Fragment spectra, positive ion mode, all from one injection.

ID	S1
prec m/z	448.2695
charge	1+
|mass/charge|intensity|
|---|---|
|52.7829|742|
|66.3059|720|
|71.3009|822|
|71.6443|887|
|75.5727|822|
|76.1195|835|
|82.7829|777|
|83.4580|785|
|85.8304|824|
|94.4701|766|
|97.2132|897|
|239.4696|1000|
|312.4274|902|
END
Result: Best ion formula, uncertain: C25H38NO6+. This scan alone may not settle the call. Some main peaks are unassigned, so the spectrum may be mixed. Eluted at 282 s.

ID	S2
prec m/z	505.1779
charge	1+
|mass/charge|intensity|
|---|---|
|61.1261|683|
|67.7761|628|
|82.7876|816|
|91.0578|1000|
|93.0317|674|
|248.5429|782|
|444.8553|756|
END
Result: Likely siloxane background ion. This scan alone may not settle the call. Eluted at 283 s.

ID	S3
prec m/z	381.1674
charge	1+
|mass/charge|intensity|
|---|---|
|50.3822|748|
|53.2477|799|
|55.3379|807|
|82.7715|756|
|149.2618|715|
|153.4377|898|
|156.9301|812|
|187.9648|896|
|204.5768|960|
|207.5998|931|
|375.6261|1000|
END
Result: Composition C21H26NaO5+; not identified further. This ion alone may not settle the call. Some main peaks are unassigned, so the spectrum may be mixed. Eluted at 283 s.

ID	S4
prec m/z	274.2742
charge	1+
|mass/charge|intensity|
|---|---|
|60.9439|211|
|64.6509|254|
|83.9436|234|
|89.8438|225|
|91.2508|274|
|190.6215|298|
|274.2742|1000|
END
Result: Best ion formula, uncertain: C16H36NO2+. This scan alone may not settle the call. Some main peaks are unassigned, so the spectrum may be mixed. Eluted at 283 s.

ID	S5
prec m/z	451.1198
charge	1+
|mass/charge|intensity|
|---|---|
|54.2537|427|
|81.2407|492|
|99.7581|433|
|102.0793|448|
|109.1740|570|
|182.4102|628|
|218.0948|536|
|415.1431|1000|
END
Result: Best ion formula, uncertain: C20H30KO5P2+. This scan alone may not settle the call. Some main peaks are unassigned, so the spectrum may be mixed. Eluted at 283 s.

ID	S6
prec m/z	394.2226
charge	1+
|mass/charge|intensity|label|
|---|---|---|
|65.9391|16||
|122.9573|18||
|135.0806|444|C9H11O+|
|209.1173|1000|C12H17O3+ (piece *C(C)(C)c1ccc(OCC(O)CO)cc1)|
|216.8886|18||
|354.3844|18||
END
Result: Likely Bisphenol A bis(2,3-dihydroxypropyl) ether, CC(C)(c1ccc(OCC(O)CO)cc1)c1ccc(OCC(O)CO)cc1 (C21H28O6, [M+NH4]+). Likely class: Benzene and substituted derivatives. Eluted at 284 s.
Chance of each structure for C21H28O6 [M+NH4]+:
  Bisphenol A bis(2,3-dihydroxypropyl) ether, CC(C)(c1ccc(OCC(O)CO)cc1)c1ccc(OCC(O)CO)cc1, p=84%
  other, p=16%

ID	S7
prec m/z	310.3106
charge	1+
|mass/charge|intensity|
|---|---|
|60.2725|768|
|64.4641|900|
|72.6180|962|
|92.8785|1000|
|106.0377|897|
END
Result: Best ion formula, uncertain: C20H40NO+. This scan alone may not settle the call. Some main peaks are unassigned, so the spectrum may be mixed. Eluted at 284 s.

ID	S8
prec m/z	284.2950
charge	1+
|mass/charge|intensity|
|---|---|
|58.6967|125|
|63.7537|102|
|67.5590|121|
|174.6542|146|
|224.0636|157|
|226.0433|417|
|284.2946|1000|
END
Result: Best ion formula, uncertain: C18H38NO+. Some main peaks are unassigned, so the spectrum may be mixed. Eluted at 285 s.

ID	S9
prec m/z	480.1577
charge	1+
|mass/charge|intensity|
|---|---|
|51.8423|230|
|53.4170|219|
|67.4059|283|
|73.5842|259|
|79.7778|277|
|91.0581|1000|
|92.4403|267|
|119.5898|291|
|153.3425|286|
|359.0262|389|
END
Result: Likely siloxane background ion. This scan alone may not settle the call. Eluted at 285 s.

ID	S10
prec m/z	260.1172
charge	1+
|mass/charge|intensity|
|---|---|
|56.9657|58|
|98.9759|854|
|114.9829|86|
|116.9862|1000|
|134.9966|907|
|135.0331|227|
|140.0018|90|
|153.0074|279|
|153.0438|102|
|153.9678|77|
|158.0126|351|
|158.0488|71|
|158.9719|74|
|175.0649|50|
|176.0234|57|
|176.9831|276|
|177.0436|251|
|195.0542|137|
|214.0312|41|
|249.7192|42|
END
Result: Reads as calcium adduct ion (CaC10H22NO4+). Eluted at 285 s.

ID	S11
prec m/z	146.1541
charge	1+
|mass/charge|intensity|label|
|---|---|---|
|58.0660|342|C3H8N+ (C5H12O lost)|
|70.9431|73||
|78.0186|71||
|86.0972|611|C5H12N+ (C3H8O lost)|
|93.9843|75||
|100.1127|254|C6H14N+ (C2H6O lost)|
|104.1074|631|C5H14NO+ (C3H6 lost)|
|146.1540|1000|precursor|
END
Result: Ion C8H20NO+, likely [M+H]+ of C8H19NO; structure open. Likely class: Organonitrogen compounds. Eluted at 286 s.
Chance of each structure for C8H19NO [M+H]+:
  N-ethyl-N-propylpropan-1-amine oxide, CCC[N+]([O-])(CC)CCC, p=31%
  CCCC[N+](C)([O-])CCC (in silico), p=6%
  other, p=63%

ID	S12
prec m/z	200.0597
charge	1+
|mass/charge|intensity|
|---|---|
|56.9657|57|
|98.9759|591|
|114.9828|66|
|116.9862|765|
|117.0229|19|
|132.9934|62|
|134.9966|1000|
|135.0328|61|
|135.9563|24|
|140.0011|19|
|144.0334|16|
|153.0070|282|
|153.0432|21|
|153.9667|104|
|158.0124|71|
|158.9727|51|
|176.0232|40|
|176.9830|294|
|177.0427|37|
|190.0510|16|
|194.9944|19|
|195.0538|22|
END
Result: Reads as calcium adduct ion (CaC8H13N2Na+). Eluted at 286 s.

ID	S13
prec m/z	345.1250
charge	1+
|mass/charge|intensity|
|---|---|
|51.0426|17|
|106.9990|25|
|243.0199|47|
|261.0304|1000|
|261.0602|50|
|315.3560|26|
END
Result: Tentative formulas, best first: C18H18FN2O4+, score 0.14. Eluted at 286 s.

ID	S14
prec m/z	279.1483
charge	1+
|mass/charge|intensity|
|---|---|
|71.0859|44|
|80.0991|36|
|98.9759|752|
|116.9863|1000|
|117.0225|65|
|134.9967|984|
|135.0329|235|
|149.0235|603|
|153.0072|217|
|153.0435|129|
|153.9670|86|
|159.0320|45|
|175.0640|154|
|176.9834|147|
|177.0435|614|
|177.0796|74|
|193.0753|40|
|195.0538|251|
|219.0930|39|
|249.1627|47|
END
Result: Reads as calcium adduct ion (CaC11H27O5+). The spectrum may be mixed. Eluted at 287 s.

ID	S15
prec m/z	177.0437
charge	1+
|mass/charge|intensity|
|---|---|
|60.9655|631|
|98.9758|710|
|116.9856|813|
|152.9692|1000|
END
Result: Reads as calcium adduct ion (CaC5H13O4+). This scan alone may not settle the call. Eluted at 287 s.

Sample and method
Source: Homo sapiens
Mass spectrometer: Thermo Scientific Q Exactive Orbitrap
Time: 6 months after transplantation
Method: lipidomics positive mode
Clinical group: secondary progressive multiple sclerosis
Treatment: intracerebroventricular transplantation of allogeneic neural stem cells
Material: cerebrospinal fluid
Run details: time group: FU6
Dataset: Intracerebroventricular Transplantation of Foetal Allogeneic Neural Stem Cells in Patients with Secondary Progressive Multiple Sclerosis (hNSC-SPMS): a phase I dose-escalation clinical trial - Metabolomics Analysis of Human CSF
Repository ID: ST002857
